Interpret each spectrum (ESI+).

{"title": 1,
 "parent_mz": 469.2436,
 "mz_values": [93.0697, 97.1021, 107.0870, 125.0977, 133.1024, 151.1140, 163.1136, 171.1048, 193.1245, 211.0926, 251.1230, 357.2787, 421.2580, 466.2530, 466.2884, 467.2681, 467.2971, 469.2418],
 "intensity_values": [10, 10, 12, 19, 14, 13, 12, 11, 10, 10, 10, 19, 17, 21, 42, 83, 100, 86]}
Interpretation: Tentative composition C22H38NaO9+. Some main peaks are unassigned, so the spectrum may be mixed. It comes off at 5.7 min.

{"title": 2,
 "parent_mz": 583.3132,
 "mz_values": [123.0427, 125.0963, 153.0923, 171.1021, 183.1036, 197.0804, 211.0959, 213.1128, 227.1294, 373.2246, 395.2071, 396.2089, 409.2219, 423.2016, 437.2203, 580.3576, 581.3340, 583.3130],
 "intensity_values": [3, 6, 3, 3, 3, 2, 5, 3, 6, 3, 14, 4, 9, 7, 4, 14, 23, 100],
 "annotation": ["C5H8NaO2+", "", "C9H13O2+", "", "C10H15O3+", "", "", "", "", "", "", "", "", "C20H32NaO8+", "C21H34NaO8+", "", "", "precursor"]}
Interpretation: Likely formula C28H48O11 ([M+Na]+, ion C28H48NaO11+). This scan alone may not settle the call. It comes off at 6.1 min.

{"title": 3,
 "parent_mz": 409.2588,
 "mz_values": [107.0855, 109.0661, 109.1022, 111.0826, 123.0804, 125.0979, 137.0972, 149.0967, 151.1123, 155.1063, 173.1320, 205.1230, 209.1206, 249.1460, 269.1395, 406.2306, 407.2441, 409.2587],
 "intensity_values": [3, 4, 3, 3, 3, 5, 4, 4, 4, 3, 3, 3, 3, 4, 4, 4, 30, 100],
 "annotation": ["", "C7H9O+", "C8H13+", "C7H11O+", "", "C8H13O+", "C9H13O+", "C10H13O+", "C10H15O+", "", "", "", "C12H17O3+", "C13H22NaO3+", "", "", "", "precursor"]}
Interpretation: Tentative composition C21H38NaO6+. This scan alone may not settle the call. It comes off at 5.9 min.

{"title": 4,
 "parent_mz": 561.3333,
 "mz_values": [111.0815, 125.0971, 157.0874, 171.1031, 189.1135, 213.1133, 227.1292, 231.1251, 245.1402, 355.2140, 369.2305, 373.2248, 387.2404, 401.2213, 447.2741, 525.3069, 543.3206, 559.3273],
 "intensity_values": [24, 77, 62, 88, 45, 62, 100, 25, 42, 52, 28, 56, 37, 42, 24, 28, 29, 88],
 "annotation": ["C7H11O+", "C8H13O+", "C8H13O3+", "C9H15O3+", "C9H17O4+", "C11H17O4+", "C12H19O4+", "C11H19O5+", "C12H21O5+", "C19H31O6+", "C20H33O6+", "C19H33O7+", "C20H35O7+", "C20H33O8+", "C26H39O6+", "C28H45O9+", "C28H47O10+", ""]}
Interpretation: Tentative composition C28H49O11+. It comes off at 6.1 min.

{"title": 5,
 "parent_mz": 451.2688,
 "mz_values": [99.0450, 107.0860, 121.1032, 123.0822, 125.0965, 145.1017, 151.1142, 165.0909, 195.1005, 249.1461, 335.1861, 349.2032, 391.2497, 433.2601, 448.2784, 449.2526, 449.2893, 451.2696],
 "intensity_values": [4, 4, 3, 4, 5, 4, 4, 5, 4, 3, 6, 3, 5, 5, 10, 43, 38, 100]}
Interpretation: Neutral losses: H2O to 433.2601, C2H4O2 to 391.2497. Fragments with one fitting formula: 121.1032 C9H13+. Formula: undetermined. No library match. It comes off at 6.0 min.

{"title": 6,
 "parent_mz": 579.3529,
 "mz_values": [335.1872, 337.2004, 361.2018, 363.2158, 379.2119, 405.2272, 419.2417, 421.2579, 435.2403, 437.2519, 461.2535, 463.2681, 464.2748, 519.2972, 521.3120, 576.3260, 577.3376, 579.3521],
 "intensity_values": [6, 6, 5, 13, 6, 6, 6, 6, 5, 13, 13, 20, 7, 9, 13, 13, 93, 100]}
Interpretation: Formula candidates: C30H52NaO9+ (score 0.31, explains 100%). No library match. It comes off at 5.8 min.

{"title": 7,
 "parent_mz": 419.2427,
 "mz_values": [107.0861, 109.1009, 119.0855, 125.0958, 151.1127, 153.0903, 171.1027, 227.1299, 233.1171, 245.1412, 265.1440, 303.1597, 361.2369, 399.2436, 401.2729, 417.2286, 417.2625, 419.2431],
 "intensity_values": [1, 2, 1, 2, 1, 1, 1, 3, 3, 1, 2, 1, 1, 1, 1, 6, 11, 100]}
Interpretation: Tentative composition C24H35O6+. This scan alone may not settle the call. It comes off at 5.8 min.

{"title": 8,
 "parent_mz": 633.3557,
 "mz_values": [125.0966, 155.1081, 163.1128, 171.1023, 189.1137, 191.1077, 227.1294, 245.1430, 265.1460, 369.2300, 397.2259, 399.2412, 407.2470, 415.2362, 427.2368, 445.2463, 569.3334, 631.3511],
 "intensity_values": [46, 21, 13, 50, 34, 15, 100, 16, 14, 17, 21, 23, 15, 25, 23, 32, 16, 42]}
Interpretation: Formula candidates: C37H49N2O7+ (score 0.44, explains 94%). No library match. It comes off at 6.1 min.

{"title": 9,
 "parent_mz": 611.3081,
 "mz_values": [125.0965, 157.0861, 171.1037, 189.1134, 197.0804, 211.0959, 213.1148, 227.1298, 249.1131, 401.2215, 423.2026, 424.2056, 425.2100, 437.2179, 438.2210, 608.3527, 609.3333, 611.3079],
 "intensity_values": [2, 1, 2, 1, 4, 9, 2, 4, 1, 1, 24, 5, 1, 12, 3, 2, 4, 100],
 "annotation": ["C8H13O+", "", "C9H15O3+", "C9H17O4+", "", "", "C11H17O4+", "C12H19O4+", "", "", "", "", "", "", "", "", "", "precursor"]}
Interpretation: Tentative composition C29H48NaO12+. It comes off at 6.2 min.

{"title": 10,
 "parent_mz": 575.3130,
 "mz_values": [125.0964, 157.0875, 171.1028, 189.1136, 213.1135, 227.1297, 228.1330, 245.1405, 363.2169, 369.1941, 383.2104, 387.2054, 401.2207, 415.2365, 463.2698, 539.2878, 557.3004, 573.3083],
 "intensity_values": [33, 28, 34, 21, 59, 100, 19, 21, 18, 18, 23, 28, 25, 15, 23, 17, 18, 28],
 "annotation": ["C8H13O+", "C8H13O3+", "C9H15O3+", "C9H17O4+", "C11H17O4+", "C12H19O4+", "", "C12H21O5+", "C21H31O5+", "C19H29O7+", "C20H31O7+", "C19H31O8+", "C20H33O8+", "C21H35O8+", "C26H39O7+", "C28H43O10+", "C28H45O11+", ""]}
Interpretation: Tentative composition C28H47O12+. It comes off at 6.0 min.

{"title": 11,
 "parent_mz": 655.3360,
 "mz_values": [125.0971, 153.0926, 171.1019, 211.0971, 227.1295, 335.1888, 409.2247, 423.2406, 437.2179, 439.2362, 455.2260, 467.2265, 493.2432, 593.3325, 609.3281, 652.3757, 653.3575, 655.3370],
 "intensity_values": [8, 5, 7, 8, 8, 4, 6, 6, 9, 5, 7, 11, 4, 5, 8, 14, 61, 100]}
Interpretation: Tentative composition C31H52NaO13+. It comes off at 6.2 min.

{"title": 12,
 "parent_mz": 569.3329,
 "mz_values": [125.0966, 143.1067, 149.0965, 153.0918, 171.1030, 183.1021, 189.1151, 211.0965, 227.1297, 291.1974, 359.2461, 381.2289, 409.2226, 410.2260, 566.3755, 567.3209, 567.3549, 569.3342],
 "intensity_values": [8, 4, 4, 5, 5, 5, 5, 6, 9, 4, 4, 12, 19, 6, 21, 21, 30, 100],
 "annotation": ["C8H13O+", "C8H15O2+", "", "C9H13O2+", "C9H15O3+", "", "C9H17O4+", "", "C12H19O4+", "", "", "", "C20H34NaO7+", "", "", "", "", "precursor"]}
Interpretation: Likely formula C28H50O10 ([M+Na]+, ion C28H50NaO10+). It comes off at 6.2 min.

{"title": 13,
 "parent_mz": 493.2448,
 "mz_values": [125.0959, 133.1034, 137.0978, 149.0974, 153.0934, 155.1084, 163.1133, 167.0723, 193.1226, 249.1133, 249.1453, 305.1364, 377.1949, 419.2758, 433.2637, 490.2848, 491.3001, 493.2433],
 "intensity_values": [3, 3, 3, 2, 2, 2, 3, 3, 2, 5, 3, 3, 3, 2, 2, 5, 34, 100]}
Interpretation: Tentative composition C24H38NaO9+. This scan alone may not settle the call. It comes off at 5.9 min.

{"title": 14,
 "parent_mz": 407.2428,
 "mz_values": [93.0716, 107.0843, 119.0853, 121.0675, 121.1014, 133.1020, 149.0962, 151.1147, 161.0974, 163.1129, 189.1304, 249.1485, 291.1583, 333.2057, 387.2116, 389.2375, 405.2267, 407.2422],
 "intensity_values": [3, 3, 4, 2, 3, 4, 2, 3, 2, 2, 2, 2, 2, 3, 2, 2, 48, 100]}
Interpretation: Tentative composition C21H36NaO6+. This scan alone may not settle the call. It comes off at 5.7 min.

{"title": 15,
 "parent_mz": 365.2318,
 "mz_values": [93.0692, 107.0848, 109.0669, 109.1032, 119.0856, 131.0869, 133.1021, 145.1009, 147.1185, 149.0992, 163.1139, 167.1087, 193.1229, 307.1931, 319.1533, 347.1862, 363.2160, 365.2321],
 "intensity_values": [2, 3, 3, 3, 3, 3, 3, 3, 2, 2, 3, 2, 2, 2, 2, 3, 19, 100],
 "annotation": ["C7H9+", "C8H11+", "C7H9O+", "C8H13+", "C9H11+", "C10H11+", "C10H13+", "C11H13+", "C11H15+", "", "C11H15O+", "C10H15O2+", "C12H17O2+", "C18H27O4+", "", "", "", "precursor"]}
Interpretation: Tentative composition C21H33O5+. It comes off at 5.9 min.

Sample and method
Organism: Homo sapiens
Mass spectrometer: maXis
Study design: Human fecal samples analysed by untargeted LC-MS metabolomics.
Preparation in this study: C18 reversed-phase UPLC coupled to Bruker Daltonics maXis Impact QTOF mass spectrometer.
Material: feces
Method: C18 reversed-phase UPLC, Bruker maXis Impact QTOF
Study: ONR - Human- QTOF
Tags: human, fecal
